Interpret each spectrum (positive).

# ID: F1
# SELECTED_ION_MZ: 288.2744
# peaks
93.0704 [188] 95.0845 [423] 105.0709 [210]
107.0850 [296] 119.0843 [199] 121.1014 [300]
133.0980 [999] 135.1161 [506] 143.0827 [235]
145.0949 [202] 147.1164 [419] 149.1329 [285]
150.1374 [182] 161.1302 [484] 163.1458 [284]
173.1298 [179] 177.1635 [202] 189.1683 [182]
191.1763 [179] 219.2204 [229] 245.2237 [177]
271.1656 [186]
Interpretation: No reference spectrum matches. Formula: undetermined. tR 10.6 min.

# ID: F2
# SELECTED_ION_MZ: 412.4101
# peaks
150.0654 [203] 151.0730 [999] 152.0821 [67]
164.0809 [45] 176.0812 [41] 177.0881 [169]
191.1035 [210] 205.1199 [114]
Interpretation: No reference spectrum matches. Formula candidates: C26H54NO2+ (84% of fragment height). tR 14.6 min.

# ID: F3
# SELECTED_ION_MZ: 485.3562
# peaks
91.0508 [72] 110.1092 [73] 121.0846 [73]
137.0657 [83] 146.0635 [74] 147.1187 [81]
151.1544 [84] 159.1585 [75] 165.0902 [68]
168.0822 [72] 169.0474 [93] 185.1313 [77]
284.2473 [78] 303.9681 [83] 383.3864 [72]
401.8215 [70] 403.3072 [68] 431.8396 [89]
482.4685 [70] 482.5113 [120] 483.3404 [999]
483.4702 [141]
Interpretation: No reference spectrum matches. Formula: undetermined. By mass alone: 159.1585 C7H19N4+, 121.0846 C5H13O3+. tR 13.4 min.

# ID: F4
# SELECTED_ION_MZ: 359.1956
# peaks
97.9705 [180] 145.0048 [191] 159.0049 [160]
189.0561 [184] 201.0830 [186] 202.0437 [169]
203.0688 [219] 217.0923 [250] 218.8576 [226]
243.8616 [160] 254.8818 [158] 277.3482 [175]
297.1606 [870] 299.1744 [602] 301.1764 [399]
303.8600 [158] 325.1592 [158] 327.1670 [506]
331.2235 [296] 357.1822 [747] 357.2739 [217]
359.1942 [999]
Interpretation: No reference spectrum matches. Formula: undetermined. Mass differences fit CH4O to 327.1670, C2H4O2 to 299.1744. tR 16.6 min.

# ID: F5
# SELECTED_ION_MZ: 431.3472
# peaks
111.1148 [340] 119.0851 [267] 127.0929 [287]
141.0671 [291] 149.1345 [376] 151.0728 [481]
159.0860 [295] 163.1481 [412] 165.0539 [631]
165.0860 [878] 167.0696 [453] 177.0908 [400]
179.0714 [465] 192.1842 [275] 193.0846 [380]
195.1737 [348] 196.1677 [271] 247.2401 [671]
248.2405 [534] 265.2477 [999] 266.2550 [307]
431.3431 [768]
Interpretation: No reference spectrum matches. Formula: undetermined. By mass alone: 163.1481 C12H19+, 111.1148 C8H15+. tR 14.2 min.

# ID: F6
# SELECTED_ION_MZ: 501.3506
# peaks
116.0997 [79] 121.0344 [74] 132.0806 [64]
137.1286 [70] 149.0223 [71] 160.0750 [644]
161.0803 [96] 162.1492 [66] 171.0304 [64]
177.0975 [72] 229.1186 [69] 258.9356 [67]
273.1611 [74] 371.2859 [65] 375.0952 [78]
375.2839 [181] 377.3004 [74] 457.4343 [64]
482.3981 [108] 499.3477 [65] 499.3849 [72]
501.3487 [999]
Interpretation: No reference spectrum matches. Formula candidates: C26H49N2O7+ (60% of fragment height). By mass alone: 162.1492 C8H20NO2+. tR 13.8 min.

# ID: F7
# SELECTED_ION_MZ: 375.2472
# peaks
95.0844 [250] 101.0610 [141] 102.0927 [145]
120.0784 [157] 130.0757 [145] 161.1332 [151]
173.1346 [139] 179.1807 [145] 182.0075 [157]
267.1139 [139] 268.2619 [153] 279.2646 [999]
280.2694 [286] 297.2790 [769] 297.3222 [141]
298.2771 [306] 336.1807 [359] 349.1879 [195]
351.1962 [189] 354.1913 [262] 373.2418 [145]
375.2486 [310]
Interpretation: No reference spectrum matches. Formula: undetermined. By mass alone: 102.0927 C5H12NO+, 101.0610 C5H9O2+. tR 12.6 min.

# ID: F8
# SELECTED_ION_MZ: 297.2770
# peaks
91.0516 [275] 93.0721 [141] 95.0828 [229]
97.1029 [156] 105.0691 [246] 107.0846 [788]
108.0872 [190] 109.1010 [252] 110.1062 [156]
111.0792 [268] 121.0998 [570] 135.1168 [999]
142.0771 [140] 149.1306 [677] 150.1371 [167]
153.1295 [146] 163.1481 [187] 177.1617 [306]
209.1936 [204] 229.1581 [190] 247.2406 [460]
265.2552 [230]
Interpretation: A weak lead: FA 18:1 methyl ester, C19H36O2, [M+H]+. Confidence 0.54. tR 13.7 min.
Annotated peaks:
105.0691 = C8H9+
107.0846 = C8H11+
109.1010 = C8H13+
111.0792 = C7H11O+
121.0998 = C9H13+
135.1168 = C10H15+
149.1306 = C11H17+
163.1481 = C12H19+
247.2406 = C18H31+ loss of CH6O2

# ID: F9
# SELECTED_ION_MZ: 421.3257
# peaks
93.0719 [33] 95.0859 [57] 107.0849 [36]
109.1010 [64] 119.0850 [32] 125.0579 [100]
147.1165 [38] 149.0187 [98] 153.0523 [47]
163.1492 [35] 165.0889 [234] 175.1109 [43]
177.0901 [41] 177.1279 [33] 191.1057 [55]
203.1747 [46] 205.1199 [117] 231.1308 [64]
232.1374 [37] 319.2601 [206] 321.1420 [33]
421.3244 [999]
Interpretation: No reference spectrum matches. Formula candidates: C21H45N2O6+ (89% of fragment height). By mass alone: 163.1492 C12H19+, 95.0859 C7H11+. tR 13.9 min.

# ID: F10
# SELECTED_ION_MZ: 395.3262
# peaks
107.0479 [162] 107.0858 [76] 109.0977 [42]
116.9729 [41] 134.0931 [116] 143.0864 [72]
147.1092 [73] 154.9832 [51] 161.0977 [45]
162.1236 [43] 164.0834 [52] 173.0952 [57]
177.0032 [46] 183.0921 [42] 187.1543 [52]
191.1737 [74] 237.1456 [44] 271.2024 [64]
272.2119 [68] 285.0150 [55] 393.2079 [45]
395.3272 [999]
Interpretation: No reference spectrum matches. Formula candidates: C23H43N2O3+ (63% of fragment height). By mass alone: 107.0858 C8H11+. tR 14.5 min.

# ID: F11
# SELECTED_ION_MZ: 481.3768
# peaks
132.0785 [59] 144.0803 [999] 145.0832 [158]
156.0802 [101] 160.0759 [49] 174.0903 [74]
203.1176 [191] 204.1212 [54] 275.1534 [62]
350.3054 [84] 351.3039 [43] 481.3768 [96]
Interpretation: Likely formula C31H48N2O2 ([M+H]+, ion C31H49N2O2+). Confidence 0.84. tR 9.9 min.
Annotated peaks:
132.0785 = C9H10N+
144.0803 = C10H10N+
156.0802 = C11H10N+
160.0759 = C10H10NO+
174.0903 = C11H12NO+
203.1176 = C12H15N2O+
350.3054 = C22H40NO2+
351.3039 = C26H39+
481.3768 = C31H49N2O2+ precursor

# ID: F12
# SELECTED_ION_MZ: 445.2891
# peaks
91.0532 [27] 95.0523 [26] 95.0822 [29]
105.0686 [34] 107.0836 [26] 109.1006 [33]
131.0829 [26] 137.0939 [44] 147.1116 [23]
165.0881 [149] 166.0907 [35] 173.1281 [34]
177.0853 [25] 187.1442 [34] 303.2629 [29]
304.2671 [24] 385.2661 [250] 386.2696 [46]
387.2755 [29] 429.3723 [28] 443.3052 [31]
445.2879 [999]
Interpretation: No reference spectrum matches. Formula: undetermined. Mass differences fit C2H4O2 to 385.2661. tR 12.8 min.

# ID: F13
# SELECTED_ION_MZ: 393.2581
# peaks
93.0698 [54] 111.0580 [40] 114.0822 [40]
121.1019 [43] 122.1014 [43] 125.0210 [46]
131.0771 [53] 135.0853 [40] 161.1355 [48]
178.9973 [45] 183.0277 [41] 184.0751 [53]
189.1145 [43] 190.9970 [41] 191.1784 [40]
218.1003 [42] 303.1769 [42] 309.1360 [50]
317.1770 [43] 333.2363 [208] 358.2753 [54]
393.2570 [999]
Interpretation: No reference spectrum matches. Formula: undetermined. Mass differences fit C2H4O2 to 333.2363. By mass alone: 121.1019 C9H13+. tR 11.4 min.

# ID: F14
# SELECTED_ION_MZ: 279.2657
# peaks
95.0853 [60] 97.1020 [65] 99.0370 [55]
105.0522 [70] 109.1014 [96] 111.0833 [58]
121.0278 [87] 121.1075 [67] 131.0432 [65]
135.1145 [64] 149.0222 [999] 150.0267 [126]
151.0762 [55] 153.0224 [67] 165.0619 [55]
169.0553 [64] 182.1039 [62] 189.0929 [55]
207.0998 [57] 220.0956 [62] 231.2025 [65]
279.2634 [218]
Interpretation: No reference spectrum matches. Formula: undetermined. By mass alone: 109.1014 C8H13+. tR 12.6 min.

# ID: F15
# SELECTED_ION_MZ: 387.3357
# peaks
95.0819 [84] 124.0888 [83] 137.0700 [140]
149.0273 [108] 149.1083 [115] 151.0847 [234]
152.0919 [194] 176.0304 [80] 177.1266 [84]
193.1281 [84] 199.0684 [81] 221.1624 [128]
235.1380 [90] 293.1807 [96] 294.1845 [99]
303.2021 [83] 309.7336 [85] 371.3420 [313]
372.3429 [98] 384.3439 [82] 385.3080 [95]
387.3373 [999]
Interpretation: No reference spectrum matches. Formula candidates: C25H43N2O+ (46% of fragment height). tR 9.9 min.

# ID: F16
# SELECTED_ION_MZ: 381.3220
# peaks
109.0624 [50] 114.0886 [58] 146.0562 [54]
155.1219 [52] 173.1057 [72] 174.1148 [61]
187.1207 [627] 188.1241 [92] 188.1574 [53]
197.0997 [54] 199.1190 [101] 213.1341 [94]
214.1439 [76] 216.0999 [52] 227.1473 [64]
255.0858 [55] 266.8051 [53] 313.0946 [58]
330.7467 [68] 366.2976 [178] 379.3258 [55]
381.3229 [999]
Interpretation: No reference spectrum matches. Formula candidates: C21H41N4O2+ (63% of fragment height). tR 14.4 min.

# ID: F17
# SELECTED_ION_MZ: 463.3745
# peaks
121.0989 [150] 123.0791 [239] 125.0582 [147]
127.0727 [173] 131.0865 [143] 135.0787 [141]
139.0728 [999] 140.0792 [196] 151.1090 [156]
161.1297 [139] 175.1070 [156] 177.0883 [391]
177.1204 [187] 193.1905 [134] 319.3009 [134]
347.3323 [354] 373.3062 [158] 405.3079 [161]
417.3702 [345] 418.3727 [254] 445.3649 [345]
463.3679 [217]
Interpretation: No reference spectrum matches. Formula candidates: C27H52NaO4+ (91% of fragment height). Mass differences fit H2O to 445.3649, CH2O2 to 417.3702. tR 13.6 min.

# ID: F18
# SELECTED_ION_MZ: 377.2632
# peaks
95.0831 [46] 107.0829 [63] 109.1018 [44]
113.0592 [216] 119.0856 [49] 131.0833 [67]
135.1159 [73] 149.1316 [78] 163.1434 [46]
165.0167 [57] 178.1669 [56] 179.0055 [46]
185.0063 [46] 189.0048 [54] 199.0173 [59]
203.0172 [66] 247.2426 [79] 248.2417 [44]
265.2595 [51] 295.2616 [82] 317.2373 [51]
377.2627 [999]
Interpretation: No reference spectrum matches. Formula: undetermined. By mass alone: 109.1018 C8H13+. tR 12.1 min.

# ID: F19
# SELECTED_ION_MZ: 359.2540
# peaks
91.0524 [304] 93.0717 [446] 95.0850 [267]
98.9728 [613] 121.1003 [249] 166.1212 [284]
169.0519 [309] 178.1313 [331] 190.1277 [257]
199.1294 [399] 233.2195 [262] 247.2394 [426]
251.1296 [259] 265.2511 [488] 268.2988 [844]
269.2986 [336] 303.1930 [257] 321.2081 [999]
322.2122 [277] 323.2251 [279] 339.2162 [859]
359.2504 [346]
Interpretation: Ion formula C21H36NaO3+; adduct and structure open. Another ion of the same compound would help confirm this. Some main peaks are unassigned, so the spectrum may be mixed. tR 10.5 min.

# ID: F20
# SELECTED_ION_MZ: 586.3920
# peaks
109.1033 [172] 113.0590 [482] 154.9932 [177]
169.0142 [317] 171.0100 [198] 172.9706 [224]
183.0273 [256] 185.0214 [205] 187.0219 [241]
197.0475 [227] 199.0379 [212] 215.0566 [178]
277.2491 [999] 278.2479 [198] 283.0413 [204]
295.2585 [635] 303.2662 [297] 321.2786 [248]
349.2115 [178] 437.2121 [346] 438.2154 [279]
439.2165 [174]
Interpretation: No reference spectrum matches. Formula candidates: C31H56NO9+ (81% of fragment height). tR 12.1 min.

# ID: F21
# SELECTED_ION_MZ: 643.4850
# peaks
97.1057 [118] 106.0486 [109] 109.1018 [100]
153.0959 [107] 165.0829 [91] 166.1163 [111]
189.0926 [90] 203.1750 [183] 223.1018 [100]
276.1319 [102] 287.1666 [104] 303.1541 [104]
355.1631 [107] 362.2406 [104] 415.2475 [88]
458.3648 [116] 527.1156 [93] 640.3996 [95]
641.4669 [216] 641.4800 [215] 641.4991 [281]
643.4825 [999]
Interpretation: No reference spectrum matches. Formula: undetermined. By mass alone: 109.1018 C8H13+, 106.0486 C3H8NO3+. tR 14.6 min.

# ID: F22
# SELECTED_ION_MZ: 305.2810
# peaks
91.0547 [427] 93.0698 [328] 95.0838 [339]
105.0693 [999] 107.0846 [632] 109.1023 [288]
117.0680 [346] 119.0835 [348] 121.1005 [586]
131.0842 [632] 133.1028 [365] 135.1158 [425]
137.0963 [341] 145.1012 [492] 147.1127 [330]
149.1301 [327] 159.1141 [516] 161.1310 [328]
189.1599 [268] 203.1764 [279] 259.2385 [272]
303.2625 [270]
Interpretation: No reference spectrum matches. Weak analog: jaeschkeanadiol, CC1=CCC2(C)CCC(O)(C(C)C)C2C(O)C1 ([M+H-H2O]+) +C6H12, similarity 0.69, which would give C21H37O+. Formula candidates: C21H37O+ (91% of fragment height). Mass differences fit C2H6O to 259.2385. tR 11.9 min.

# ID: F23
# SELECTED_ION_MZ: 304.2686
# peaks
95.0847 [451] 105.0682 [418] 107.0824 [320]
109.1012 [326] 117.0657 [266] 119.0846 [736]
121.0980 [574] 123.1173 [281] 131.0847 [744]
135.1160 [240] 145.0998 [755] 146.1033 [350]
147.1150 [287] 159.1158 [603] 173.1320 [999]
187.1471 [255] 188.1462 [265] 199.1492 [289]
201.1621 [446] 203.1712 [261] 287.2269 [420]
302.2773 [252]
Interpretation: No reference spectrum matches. Formula: undetermined. tR 10.9 min.

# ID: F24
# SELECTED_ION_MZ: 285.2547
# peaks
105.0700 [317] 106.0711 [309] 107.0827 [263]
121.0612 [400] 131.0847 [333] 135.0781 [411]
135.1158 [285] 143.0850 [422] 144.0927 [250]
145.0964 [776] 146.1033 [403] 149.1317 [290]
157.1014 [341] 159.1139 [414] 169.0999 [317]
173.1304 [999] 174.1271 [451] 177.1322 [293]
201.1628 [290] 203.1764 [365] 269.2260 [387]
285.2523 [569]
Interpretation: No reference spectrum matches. Formula candidates: C16H33N2O2+ (54% of fragment height). tR 12.0 min.

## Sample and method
Source: Homo sapiens
MS platform: maXis
Study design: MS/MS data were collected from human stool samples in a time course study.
Material: stool
Method: maXis instrument, MS/MS
Title: Human Stool Study from Human Stool
Keywords: Human, Time Course, Stool
